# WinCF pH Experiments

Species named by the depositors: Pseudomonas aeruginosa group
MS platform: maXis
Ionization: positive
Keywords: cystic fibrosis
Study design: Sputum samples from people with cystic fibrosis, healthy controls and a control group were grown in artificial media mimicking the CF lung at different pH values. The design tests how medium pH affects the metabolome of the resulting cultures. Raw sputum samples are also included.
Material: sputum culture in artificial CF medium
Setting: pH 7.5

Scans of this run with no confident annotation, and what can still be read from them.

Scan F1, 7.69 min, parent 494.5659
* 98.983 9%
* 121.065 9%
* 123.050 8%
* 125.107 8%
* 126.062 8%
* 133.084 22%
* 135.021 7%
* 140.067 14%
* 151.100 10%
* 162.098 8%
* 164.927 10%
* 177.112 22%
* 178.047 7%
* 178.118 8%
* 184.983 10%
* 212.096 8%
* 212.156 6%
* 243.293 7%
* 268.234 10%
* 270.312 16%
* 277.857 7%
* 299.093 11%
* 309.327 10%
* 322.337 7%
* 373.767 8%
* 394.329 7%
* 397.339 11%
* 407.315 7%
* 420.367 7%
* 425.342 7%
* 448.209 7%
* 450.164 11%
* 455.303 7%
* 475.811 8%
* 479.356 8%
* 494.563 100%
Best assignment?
Ion formula probably C34H72N+. Some main peaks are unassigned, so the spectrum may be mixed.

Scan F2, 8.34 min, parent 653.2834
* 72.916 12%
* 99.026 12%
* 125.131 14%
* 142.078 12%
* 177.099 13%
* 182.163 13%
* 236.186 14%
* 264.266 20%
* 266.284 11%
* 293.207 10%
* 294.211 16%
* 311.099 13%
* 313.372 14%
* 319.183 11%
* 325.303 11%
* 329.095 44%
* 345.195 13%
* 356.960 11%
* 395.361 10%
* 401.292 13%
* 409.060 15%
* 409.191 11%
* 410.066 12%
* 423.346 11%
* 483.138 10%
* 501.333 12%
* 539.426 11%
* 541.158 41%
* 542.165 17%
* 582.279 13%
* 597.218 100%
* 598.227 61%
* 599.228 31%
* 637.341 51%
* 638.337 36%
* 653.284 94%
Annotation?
Losses from the precursor: C4H8 to 597.218. Small ions: 125.131 C9H17+.

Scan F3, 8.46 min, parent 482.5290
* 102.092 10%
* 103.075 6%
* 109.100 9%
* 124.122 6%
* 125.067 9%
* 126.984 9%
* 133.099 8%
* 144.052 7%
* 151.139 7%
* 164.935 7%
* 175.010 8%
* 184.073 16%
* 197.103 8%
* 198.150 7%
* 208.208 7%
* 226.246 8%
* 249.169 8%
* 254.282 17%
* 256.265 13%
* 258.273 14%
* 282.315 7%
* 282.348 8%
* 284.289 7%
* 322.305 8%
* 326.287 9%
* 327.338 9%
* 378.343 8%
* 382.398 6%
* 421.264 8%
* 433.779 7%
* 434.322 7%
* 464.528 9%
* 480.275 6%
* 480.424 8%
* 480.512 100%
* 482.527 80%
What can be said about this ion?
Ion formula probably C32H68NO+. A better scan would help confirm this.

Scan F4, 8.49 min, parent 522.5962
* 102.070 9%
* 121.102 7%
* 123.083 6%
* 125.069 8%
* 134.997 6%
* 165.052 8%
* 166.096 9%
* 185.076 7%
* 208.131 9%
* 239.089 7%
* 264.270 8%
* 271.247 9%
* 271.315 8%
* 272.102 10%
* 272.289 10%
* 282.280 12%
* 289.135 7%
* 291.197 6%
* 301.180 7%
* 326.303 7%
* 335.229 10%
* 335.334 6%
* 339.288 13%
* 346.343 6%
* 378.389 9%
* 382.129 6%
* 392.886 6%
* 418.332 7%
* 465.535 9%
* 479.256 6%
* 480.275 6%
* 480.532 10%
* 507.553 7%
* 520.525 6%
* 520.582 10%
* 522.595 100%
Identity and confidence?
Ion formula probably C36H76N+.

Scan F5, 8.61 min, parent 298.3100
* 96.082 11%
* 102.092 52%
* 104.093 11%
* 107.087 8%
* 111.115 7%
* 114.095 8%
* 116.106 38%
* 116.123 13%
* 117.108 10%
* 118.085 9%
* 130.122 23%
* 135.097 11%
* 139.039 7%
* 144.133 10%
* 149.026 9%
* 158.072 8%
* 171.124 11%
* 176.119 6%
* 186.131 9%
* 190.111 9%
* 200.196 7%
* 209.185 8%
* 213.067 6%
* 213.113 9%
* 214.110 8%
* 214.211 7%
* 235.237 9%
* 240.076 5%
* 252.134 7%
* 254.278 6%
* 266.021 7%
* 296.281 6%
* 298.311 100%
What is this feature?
Fragments: 130.122 C7H16NO+, 116.106 C6H14NO+, 102.092 C5H12NO+. Likely formula C19H39NO ([M+H]+, ion C19H40NO+).

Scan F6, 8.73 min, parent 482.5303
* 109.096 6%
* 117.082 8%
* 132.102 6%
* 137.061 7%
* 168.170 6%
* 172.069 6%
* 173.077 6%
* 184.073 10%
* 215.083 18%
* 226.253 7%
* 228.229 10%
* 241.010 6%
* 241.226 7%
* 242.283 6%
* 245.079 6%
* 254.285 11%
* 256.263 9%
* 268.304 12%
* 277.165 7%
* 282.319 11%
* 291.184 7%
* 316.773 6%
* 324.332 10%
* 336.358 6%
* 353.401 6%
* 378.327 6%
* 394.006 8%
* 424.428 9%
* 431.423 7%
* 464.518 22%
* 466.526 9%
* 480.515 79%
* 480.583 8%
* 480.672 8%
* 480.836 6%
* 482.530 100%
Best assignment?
Losses from the precursor: H2O to 464.518. Ion formula C32H68NO+; adduct and structure open. A better scan would help confirm this.

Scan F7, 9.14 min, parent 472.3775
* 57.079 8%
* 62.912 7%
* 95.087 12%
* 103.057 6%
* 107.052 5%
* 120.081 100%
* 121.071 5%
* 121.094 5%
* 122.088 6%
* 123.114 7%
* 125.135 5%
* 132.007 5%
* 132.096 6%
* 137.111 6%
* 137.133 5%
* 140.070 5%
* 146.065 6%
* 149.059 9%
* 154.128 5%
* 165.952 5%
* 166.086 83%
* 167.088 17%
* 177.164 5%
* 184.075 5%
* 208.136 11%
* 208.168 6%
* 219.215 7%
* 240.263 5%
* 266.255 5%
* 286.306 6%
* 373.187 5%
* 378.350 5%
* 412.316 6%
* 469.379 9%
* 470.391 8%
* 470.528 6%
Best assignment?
Peaks explained: 208.168 C13H22NO+, 166.086 C9H12NO2+, 149.059 C9H9O2+, 140.070 C7H10NO2+, 137.133 C10H17+, 120.081 C8H10N+. Ion formula probably C30H50NO3+.

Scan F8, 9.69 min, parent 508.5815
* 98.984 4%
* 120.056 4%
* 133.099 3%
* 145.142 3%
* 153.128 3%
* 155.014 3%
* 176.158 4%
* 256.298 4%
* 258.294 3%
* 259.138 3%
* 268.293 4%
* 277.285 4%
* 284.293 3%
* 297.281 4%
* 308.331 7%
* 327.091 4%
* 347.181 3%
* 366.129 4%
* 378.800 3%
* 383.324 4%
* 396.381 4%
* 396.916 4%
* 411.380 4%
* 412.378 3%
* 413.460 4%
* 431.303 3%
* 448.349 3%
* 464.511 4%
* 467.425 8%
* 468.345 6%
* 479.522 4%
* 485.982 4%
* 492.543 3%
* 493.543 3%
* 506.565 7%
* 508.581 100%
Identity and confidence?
Ion formula probably C35H74N+.

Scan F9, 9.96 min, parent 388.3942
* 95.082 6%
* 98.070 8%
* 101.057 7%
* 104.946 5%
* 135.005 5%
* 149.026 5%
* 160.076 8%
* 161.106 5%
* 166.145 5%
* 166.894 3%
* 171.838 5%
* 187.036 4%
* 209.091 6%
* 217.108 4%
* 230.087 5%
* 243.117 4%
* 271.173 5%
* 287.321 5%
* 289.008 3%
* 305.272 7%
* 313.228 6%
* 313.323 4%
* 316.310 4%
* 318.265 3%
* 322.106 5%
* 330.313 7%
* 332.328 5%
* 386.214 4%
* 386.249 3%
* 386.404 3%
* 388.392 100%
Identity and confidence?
Ion formula probably C27H50N+. A better scan would help confirm this.

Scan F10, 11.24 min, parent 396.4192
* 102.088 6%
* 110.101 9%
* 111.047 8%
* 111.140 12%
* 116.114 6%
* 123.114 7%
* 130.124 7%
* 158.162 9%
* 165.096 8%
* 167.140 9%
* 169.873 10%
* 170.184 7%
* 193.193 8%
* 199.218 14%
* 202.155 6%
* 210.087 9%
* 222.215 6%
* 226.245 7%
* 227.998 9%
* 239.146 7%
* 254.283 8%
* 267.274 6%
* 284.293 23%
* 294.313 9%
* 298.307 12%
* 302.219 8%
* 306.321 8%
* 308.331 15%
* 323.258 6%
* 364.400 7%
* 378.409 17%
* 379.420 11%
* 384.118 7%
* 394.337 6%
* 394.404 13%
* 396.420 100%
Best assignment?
Losses from the precursor: H2O to 378.409. Ion formula probably C26H54NO+.

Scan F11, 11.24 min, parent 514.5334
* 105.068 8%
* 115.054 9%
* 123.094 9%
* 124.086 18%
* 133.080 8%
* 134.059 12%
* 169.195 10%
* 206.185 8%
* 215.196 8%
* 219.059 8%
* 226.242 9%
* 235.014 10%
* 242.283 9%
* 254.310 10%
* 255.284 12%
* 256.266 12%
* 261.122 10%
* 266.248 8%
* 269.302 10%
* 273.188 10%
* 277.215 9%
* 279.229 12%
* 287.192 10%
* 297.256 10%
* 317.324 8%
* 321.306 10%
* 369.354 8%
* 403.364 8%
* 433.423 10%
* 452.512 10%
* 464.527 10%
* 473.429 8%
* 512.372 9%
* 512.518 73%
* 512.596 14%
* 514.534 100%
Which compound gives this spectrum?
Small ions: 169.195 C12H25+, 115.054 C9H7+.

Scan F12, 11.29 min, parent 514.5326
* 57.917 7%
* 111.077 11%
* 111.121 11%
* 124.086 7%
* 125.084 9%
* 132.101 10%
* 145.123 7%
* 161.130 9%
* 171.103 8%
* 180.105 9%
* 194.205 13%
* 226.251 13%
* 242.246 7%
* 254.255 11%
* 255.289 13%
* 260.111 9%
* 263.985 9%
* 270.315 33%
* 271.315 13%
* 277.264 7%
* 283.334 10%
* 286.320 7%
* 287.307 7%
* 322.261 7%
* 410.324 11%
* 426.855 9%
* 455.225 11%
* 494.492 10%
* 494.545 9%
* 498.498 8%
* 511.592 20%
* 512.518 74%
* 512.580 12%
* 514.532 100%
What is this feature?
Small ions: 145.123 C8H17O2+. Candidate ion formulas, none certain: C36H68N+ (score 0.12, explains 28%).

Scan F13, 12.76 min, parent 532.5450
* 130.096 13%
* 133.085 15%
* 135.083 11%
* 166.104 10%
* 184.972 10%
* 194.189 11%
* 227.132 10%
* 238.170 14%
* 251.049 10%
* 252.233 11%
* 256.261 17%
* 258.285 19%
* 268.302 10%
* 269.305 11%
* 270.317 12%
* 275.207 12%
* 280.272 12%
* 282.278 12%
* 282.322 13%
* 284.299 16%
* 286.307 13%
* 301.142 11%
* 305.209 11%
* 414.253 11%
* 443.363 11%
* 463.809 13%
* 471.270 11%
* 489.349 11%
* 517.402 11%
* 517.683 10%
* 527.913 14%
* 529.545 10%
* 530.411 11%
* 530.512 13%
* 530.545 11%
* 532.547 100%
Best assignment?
Ion formula probably C36H70NO+. A better scan would help confirm this.

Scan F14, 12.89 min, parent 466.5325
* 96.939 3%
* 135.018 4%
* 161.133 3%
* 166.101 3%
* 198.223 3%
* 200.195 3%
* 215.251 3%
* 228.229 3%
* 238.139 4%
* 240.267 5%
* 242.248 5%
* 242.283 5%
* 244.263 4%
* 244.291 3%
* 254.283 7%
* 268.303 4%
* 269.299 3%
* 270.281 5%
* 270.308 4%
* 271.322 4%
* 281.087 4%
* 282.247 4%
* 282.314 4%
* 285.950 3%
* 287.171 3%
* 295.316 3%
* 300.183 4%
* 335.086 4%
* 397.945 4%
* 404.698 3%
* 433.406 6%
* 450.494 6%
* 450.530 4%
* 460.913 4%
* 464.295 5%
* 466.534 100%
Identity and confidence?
Ion formula probably C32H68N+. A better scan would help confirm this.

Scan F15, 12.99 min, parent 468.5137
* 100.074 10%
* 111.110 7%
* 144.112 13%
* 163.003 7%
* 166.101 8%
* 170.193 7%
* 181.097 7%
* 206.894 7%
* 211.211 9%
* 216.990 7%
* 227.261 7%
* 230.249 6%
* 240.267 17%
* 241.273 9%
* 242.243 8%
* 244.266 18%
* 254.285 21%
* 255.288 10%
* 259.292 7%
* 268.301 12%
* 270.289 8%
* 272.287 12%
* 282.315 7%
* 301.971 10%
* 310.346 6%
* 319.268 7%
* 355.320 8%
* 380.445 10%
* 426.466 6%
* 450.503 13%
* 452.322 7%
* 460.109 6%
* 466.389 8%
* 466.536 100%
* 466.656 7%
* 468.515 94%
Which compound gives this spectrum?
Losses from the precursor: H2O to 450.503. Fragments: 450.503 C31H64N+, 268.301 C18H38N+, 254.285 C17H36N+, 240.267 C16H34N+. Ion formula probably C31H66NO+.

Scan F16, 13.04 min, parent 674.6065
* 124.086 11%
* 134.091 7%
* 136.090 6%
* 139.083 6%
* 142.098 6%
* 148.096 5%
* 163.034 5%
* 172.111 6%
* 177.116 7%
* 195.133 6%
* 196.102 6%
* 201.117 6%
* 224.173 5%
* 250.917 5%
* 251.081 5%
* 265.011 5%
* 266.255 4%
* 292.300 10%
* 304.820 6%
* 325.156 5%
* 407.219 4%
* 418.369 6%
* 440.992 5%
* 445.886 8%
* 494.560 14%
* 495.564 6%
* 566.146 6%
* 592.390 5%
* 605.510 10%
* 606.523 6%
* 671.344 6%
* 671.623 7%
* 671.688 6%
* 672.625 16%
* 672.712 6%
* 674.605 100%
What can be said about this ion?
Ion formula probably C41H81NNaO4+. Another ion of the same compound would help confirm this.
